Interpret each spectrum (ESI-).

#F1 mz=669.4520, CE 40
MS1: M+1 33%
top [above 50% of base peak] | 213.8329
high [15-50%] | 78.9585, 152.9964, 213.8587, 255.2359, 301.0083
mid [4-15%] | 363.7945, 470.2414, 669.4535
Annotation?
Ion formula probably C37H66O8P-. This scan alone may not settle the call. Some main peaks are unassigned, so the spectrum may be mixed. RT = 10.5 min

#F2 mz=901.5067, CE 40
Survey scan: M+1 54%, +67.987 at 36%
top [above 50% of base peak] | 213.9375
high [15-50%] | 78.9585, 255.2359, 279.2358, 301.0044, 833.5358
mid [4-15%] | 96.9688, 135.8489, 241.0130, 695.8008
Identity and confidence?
Composition C44H79NaO15P-; not identified further. Another ion of the same compound would help confirm this. Some main peaks are unassigned, so the spectrum may be mixed. RT = 10.5 min

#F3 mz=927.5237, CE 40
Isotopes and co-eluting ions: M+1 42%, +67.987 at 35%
top [above 50% of base peak] | 300.9944 [C7H10O11P-]
high [15-50%] | 214.2036, 245.9876, 272.9096, 367.1072, 710.5272 [C41H74O9-•]
Annotation?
Ion formula probably C48H80O15P-. This scan alone may not settle the call. Confidence 0.69. RT = 10.5 min

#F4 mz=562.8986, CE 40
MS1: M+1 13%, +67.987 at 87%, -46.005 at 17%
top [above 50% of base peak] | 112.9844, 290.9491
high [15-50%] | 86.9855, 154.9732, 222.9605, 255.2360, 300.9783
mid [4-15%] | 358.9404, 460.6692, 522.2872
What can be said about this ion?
Reads as inorganic or metal-containing ion. Confidence 0.80. RT = 10.5 min

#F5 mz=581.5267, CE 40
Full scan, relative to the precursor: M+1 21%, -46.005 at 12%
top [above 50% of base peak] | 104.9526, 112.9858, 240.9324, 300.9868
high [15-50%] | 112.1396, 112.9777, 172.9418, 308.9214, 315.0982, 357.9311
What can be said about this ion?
Reads as inorganic or metal-containing ion. Confidence 0.80. RT = 10.5 min

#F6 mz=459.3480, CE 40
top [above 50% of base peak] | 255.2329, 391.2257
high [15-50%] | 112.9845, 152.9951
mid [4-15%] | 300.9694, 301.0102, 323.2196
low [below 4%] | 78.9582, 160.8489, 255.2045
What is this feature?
Ion formula probably C29H47O4-. Another ion of the same compound would help confirm this. The spectrum may be mixed. RT = 10.5 min

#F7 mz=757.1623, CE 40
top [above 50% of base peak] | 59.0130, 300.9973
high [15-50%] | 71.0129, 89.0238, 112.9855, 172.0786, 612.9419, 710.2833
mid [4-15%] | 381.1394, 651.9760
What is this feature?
No confident formula. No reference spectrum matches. The spectrum may be mixed. RT = 10.5 min

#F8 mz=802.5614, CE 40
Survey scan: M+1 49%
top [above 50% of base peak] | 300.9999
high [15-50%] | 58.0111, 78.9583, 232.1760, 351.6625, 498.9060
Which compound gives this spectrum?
Ion formula probably C43H81NO10P-. RT = 10.5 min

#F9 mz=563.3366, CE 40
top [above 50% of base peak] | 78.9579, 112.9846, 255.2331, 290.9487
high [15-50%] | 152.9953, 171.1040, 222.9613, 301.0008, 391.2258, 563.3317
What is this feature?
Composition C28H52O9P-; not identified further. The spectrum may be mixed. RT = 10.6 min

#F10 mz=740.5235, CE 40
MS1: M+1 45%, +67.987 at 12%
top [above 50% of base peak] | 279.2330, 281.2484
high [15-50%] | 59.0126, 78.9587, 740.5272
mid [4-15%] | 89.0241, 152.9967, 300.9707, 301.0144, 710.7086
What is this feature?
No confident formula. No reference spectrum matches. RT = 10.6 min

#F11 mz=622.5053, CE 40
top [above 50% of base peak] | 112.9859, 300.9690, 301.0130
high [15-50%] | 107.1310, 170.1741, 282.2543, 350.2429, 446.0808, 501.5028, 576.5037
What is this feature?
Reads as inorganic or metal-containing ion. This scan alone may not settle the call. Confidence 0.78. The spectrum may be mixed. RT = 10.6 min

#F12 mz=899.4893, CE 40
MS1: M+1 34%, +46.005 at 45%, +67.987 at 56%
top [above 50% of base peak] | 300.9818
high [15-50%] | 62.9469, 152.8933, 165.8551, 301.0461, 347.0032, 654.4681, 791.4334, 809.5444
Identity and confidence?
Ion formula probably C44H77NaO15P-. Another ion of the same compound would help confirm this. RT = 10.6 min

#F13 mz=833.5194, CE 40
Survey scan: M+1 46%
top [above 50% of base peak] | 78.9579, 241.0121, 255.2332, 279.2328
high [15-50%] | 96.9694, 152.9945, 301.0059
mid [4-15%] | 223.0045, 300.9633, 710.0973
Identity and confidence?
Composition C43H78O13P-; not identified further. This scan alone may not settle the call. RT = 10.6 min

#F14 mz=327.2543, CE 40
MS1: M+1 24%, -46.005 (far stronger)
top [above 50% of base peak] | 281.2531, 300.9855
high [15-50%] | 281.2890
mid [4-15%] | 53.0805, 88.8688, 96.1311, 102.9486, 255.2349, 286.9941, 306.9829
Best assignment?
Ion formula probably C19H35O4-. RT = 10.6 min

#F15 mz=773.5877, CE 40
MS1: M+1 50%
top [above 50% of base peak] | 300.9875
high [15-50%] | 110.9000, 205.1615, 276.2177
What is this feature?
Ion formula probably C54H77O3-. Some main peaks are unassigned, so the spectrum may be mixed. RT = 10.6 min

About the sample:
Source: Triticum aestivum
MS platform: Thermo Q Exactive HF-X Orbitrap
Sample: strain: Zhengmai 7698; extract: 80% methanol; method: negative polarity, C18; material: grain; cultivar: ZM7698; chromatography: Reversed phase; Thermo Hypersil GOLD C18 (100 x 2.1mm, 1.9um)
Dataset: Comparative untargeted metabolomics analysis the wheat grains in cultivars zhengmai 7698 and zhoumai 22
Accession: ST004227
